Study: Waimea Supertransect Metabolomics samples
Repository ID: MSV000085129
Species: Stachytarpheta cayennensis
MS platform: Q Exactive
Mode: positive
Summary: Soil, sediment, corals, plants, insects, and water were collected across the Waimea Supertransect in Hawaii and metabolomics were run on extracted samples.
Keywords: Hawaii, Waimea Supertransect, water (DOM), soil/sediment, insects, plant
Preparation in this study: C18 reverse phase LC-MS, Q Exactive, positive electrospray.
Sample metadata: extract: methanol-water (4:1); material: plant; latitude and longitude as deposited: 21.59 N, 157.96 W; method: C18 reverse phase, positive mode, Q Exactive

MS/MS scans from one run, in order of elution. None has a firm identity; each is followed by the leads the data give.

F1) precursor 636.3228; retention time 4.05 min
strong (>30%): 81.070 [C6H9+] 93.070 [C7H9+] 95.086 [C7H11+] 105.070 [C8H9+] 107.086 [C8H11+] 109.101 [C8H13+] 119.086 [C9H11+] 133.101 [C10H13+] 147.117 [C11H15+] 203.179 [C15H23+]
medium (5-30%): 79.055 [C6H7+] 85.029 [C4H5O2+] 91.055 [C7H7+] 121.101 [C9H13+] 123.117 [C9H15+] 135.117 [C10H15+] 141.018 [C6H5O4+] 161.132 [C12H17+] 163.148 [C12H19+] 173.044 [C7H9O5+] 175.148 [C13H19+]
weak (<5%): 83.086 97.102 145.101 149.132 159.029 159.117 [C12H15+] 201.164
Ion C29H50NO14+, likely [M+NH4]+ of C29H46O14; structure open. Confidence 0.78.

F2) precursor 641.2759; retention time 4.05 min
strong (>30%): 433.219 [C22H34NaO7+] 435.235 [C22H36NaO7+] 641.276 [C29H46NaO14+ precursor]
medium (5-30%): 81.070 [C6H9+] 93.070 [C7H9+] 95.086 [C7H11+] 105.070 [C8H9+] 106.074 107.086 [C8H11+] 108.089 109.101 [C8H13+] 119.086 [C9H11+] 121.101 [C9H13+] 133.101 [C10H13+] 147.117 [C11H15+] 148.120 195.065 [C10H11O4+] 203.179 [C15H23+] 204.182 229.032 [C7H10NaO7+] 231.047 [C7H12NaO7+] 287.055 [C15H11O6+] 451.230 [C22H36NaO8+]
weak (<5%): 110.105 161.132 167.031 [C6H8NaO4+] 213.037 403.210
Ion formula probably C29H46NaO14+. Confidence 0.50.

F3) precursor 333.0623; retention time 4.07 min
strong (>30%): 333.062 [C12H14N4NaO4S+ precursor]
medium (5-30%): 83.086 [C6H11+] 85.029 [C4H5O2+]
weak (<5%): 81.070 [C6H9+] 85.102 97.102 103.039 [C4H7O3+] 113.023 [C5H5O3+] 131.034 137.060 [C8H9O2+] 157.159 159.029 [C5H4N4NaO+] 167.070 [C9H11O3+] 167.143 305.078
[M+Na]+ of C12H14N4O4S, probably Sulfadimethoxine, COc1cc(NS(=O)(=O)c2ccc(N)cc2)nc(OC)n1. Class: Benzene and substituted derivatives. Another ion of the same compound would help confirm this. Confidence 0.74.

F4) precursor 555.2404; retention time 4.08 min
strong (>30%): 493.240 [C24H38NaO9+ loss of CH2O3] 511.251 [C24H40NaO10+ loss of CO2] 537.230 [C25H38NaO11+ loss of H2O] 555.240 [C25H40NaO12+ precursor]
medium (5-30%): 119.086 [C9H11+] 147.044 [C9H7O2+] 243.047 [C8H12NaO7+] 277.178 [C15H26NaO3+] 287.038 [C9H12NaO9+] 393.155 423.198 [C20H32NaO8+] 425.178 [C19H30NaO9+] 461.214 [C23H34NaO8+ loss of C2H6O4] 467.189 [C21H32NaO10+ loss of C4H8O2] 469.240 [C22H38NaO9+ loss of C3H2O3] 475.230 [C24H36NaO8+ loss of CH4O4] 479.223 519.218
weak (<5%): 95.086 [C7H11+] 105.070 [C8H9+] 107.086 [C8H11+] 121.028 [C7H5O2+] 133.101 [C10H13+] 145.101 [C11H13+] 437.216 443.204 469.170 505.205
Ion C25H40NaO12+, likely [M+Na]+ of C25H40O12; structure open. Another ion of the same compound would help confirm this. Confidence 0.74.

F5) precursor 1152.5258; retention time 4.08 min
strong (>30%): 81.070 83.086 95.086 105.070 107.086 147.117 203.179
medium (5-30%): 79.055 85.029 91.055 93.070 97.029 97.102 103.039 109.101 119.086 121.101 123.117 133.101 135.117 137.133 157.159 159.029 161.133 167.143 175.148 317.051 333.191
Fragments with one fitting formula: 167.143 C11H19O+, 161.133 C12H17+, 157.159 C10H21O+, 147.117 C11H15+, 137.133 C10H17+, 135.117 C10H15+, 133.101 C10H13+, 123.117 C9H15+, 121.101 C9H13+, 119.086 C9H11+, 109.101 C8H13+, 107.086 C8H11+, 105.070 C8H9+, 103.039 C4H7O3+, 97.102 C7H13+, 97.029 C5H5O2+, 95.086 C7H11+, 93.070 C7H9+, 91.055 C7H7+, 85.029 C4H5O2+, 83.086 C6H11+, 81.070 C6H9+, 79.055 C6H7+.

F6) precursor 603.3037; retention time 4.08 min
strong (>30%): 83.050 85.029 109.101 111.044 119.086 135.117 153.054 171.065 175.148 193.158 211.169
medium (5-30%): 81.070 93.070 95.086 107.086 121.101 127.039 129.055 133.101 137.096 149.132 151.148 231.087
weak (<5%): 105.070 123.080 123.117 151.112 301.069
Fragments with one fitting formula: 153.054 C8H9O3+, 151.148 C11H19+, 149.132 C11H17+, 137.096 C9H13O+, 135.117 C10H15+, 133.101 C10H13+, 129.055 C6H9O3+, 127.039 C6H7O3+, 121.101 C9H13+, 119.086 C9H11+, 111.044 C6H7O2+, 109.101 C8H13+, 107.086 C8H11+, 95.086 C7H11+, 93.070 C7H9+, 85.029 C4H5O2+, 83.050 C5H7O+, 81.070 C6H9+.

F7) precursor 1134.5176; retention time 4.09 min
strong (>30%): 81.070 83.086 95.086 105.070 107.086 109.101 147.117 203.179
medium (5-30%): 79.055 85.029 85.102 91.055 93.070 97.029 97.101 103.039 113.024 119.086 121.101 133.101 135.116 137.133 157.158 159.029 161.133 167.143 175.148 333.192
Fragments with one fitting formula: 167.143 C11H19O+, 161.133 C12H17+, 159.029 C6H7O5+, 157.158 C10H21O+, 147.117 C11H15+, 137.133 C10H17+, 133.101 C10H13+, 121.101 C9H13+, 119.086 C9H11+, 109.101 C8H13+, 107.086 C8H11+, 105.070 C8H9+, 103.039 C4H7O3+, 97.101 C7H13+, 97.029 C5H5O2+, 95.086 C7H11+, 93.070 C7H9+, 91.055 C7H7+, 85.029 C4H5O2+, 83.086 C6H11+, 81.070 C6H9+.

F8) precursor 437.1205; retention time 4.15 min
strong (>30%): 261.182 437.120 [C22H22NaO8+ precursor]
medium (5-30%): 155.031 [C5H8NaO4+] 197.020 [C10H6NaO3+] 217.032 [C6H10NaO7+] 229.047 [C11H10NaO4+] 243.172 261.073 [C12H14NaO5+] 373.067 405.096 [C21H18NaO7+ loss of CH4O]
weak (<5%): 81.070 [C6H9+] 95.086 [C7H11+] 119.086 [C9H11+] 145.101 [C11H13+] 157.101 [C12H13+] 161.133 [C12H17+] 198.029 199.020 199.036 [C10H8NaO3+] 203.052 [C6H12NaO6+] 215.017 [C6H8NaO7+] 230.056 231.063 [C11H12NaO4+] 243.063 [C12H12NaO4+] 245.188 393.224 419.109 419.204
Ion C22H22NaO8+, likely [M+Na]+ of C22H22O8; structure open. Confidence 0.96.

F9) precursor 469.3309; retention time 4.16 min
strong (>30%): 93.070 [C7H9+] 95.086 [C7H11+] 107.086 [C8H11+] 109.101 [C8H13+] 119.086 [C9H11+] 121.101 [C9H13+] 133.101 [C10H13+] 147.117 [C11H15+] 159.117 [C12H15+] 177.164 [C13H21+] 187.148 [C14H19+] 189.164 [C14H21+] 199.021 203.179 [C15H23+] 243.172 247.042 249.058 261.182 419.203
medium (5-30%): 135.117 [C10H15+] 145.101 [C11H13+] 185.132 [C14H17+] 199.148 [C15H19+] 201.164 [C15H21+] 203.142 [C14H19O+] 217.159 [C15H21O+] 393.316 [C28H41O+ loss of C2H4O3] 405.314
The ion is C30H45O4+. Confidence 1.00.

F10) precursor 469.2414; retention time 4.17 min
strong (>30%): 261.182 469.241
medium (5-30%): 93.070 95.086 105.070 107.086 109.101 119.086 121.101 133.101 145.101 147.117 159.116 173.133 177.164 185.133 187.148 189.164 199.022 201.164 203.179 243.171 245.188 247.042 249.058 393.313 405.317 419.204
Fragments with one fitting formula: 173.133 C13H17+, 159.116 C12H15+, 147.117 C11H15+, 145.101 C11H13+, 133.101 C10H13+, 121.101 C9H13+, 119.086 C9H11+, 109.101 C8H13+, 107.086 C8H11+, 105.070 C8H9+, 95.086 C7H11+, 93.070 C7H9+.

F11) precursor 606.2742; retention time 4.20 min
strong (>30%): 81.070 [C6H9+] 93.070 [C7H9+] 95.086 [C7H11+] 105.070 [C8H9+] 107.086 [C8H11+] 109.101 [C8H13+] 119.086 [C9H11+] 133.101 [C10H13+] 147.117 [C11H15+] 203.179 [C15H23+]
medium (5-30%): 79.055 [C6H7+] 85.029 [C4H5O2+] 91.055 [C7H7+] 103.040 [C4H7O3+] 121.101 [C9H13+] 123.117 [C9H15+] 135.117 [C10H15+] 145.101 [C11H13+] 149.133 [C11H17+] 159.029 [C6H7O5+] 161.132 [C12H17+] 163.148 [C12H19+] 175.148 [C13H19+]
weak (<5%): 91.952 95.050 175.024 [C6H7O6+] 201.163 [C15H21+] 221.191
Ion C27H44NO14+, likely [M+NH4]+ of C27H40O14; structure open. Confidence 0.89.

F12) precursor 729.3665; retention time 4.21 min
strong (>30%): 729.366 [C34H58NaO15+ precursor]
medium (5-30%): 79.055 [C6H7+] 105.070 [C8H9+] 469.204 [C21H34NaO10+] 501.230 [C22H38NaO11+]
weak (<5%): 84.992 [C3HO3+] 93.071 [C7H9+] 97.029 [C5H5O2+] 222.789 278.892 488.944
Ion formula probably C34H58NaO15+. A better scan would help confirm this. Confidence 0.76.

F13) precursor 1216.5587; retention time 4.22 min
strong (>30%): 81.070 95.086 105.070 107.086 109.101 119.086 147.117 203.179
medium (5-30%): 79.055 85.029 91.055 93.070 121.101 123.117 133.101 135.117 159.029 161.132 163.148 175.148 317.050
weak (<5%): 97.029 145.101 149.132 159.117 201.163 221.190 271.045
Fragments with one fitting formula: 163.148 C12H19+, 161.132 C12H17+, 147.117 C11H15+, 135.117 C10H15+, 133.101 C10H13+, 123.117 C9H15+, 121.101 C9H13+, 119.086 C9H11+, 109.101 C8H13+, 107.086 C8H11+, 105.070 C8H9+, 95.086 C7H11+, 93.070 C7H9+, 91.055 C7H7+, 85.029 C4H5O2+, 81.070 C6H9+, 79.055 C6H7+.

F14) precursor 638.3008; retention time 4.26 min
strong (>30%): 81.070 [C6H9+] 95.086 [C7H11+] 105.070 [C8H9+] 107.086 [C8H11+] 109.101 [C8H13+] 119.086 [C9H11+] 147.117 [C11H15+] 203.179 [C15H23+]
medium (5-30%): 75.045 [C3H7O2+] 79.055 [C6H7+] 91.055 [C7H7+] 93.070 [C7H9+] 121.101 [C9H13+] 123.117 [C9H15+] 133.050 [C5H9O4+] 133.101 [C10H13+] 135.117 [C10H15+] 161.044 [C6H9O5+] 161.132 [C12H17+] 163.148 [C12H19+] 175.148 [C13H19+] 189.039 [C7H9O6+]
weak (<5%): 145.101 149.132 159.117 201.164 221.189 231.173
Ion C28H48NO15+, likely [M+NH4]+ of C28H44O15; structure open. Confidence 0.73.

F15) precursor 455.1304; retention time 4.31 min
strong (>30%): 229.047 [C11H10NaO4+]
medium (5-30%): 197.021 [C10H6NaO3+] 198.029 [C10H7NaO3+•] 199.036 [C10H8NaO3+] 231.062 [C11H12NaO4+] 373.068 377.099 [C20H18NaO6+ loss of C2H6O3] 405.094 423.104 [C21H20NaO8+ loss of CH4O] 437.120 [C22H22NaO8+ loss of H2O] 455.131 [C22H24NaO9+ precursor]
weak (<5%): 202.059 230.055 247.056 276.075 345.072 409.125
Ion formula probably C22H24NaO9+. Confidence 0.66.

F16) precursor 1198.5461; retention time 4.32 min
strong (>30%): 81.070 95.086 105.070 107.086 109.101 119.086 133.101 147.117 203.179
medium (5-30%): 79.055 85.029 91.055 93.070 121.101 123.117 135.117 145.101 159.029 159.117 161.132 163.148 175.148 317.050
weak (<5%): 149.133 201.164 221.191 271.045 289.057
Fragments with one fitting formula: 163.148 C12H19+, 161.132 C12H17+, 159.117 C12H15+, 159.029 C6H7O5+, 147.117 C11H15+, 145.101 C11H13+, 135.117 C10H15+, 133.101 C10H13+, 123.117 C9H15+, 121.101 C9H13+, 119.086 C9H11+, 109.101 C8H13+, 107.086 C8H11+, 105.070 C8H9+, 95.086 C7H11+, 93.070 C7H9+, 91.055 C7H7+, 85.029 C4H5O2+, 81.070 C6H9+, 79.055 C6H7+.

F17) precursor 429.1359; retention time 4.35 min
strong (>30%): 429.136 [C17H26NaO11+ precursor]
medium (5-30%): 191.070 [C11H11O3+] 217.047 [C10H10NaO4+] 271.060 [C15H11O5+]
weak (<5%): 131.050 [C9H7O+] 133.897 159.044 [C10H7O2+] 189.055 [C11H9O3+] 190.063 [C11H10O3+•] 203.052 [C6H12NaO6+] 221.080 [C12H13O4+] 229.083 231.063 [C11H12NaO4+] 249.072 267.084 [C11H16NaO6+] 277.086 365.103 387.422 411.107
Ion formula probably C17H26NaO11+. Confidence 0.66.
Chance of each structure for C17H26O11 [M+Na]+: 0.38 Ipolamiide, COC(=O)C1=COC(OC2OC(CO)C(O)C(O)C2O)C2C(C)(O)CCC12O; 0.03 Shanzhiside methyl ester, COC(=O)C1=COC(OC2OC(CO)C(O)C(O)C2O)C2C1C(O)CC2(C)O; 0.59 not listed

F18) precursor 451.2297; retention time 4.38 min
strong (>30%): 229.032 [C7H10NaO7+] 231.047 [C7H12NaO7+] 451.230 [C22H36NaO8+ precursor]
medium (5-30%): 245.188 [C15H26NaO+] 261.181
weak (<5%): 81.070 [C6H9+] 95.049 95.086 97.029 105.070 107.086 119.085 [C9H11+] 121.101 131.086 145.101 147.117 159.117 161.132 201.163 [C15H21+] 203.179 [C15H23+] 203.899 213.037 [C7H10NaO6+] 215.179 228.039 243.173 [C15H24NaO+] 265.197 347.218 414.746
Ion C22H36NaO8+, likely [M+Na]+ of C22H36O8; structure open. Confidence 0.86.

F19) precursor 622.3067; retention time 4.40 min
strong (>30%): 95.086 [C7H11+] 105.070 [C8H9+] 107.086 [C8H11+] 109.101 [C8H13+] 147.117 [C11H15+] 203.179 [C15H23+]
medium (5-30%): 81.070 [C6H9+] 85.029 [C4H5O2+] 91.055 [C7H7+] 93.070 [C7H9+] 97.029 [C5H5O2+] 113.023 [C5H5O3+] 119.086 [C9H11+] 121.101 [C9H13+] 123.117 [C9H15+] 131.034 [C5H7O4+] 133.101 [C10H13+] 135.117 [C10H15+] 159.029 [C6H7O5+] 161.132 [C12H17+] 163.148 [C12H19+] 175.148 [C13H19+]
weak (<5%): 79.055 [C6H7+] 99.044 103.039 [C4H7O3+] 141.018 [C6H5O4+] 173.044 317.049
Ion formula probably C28H48NO14+. Confidence 0.58.
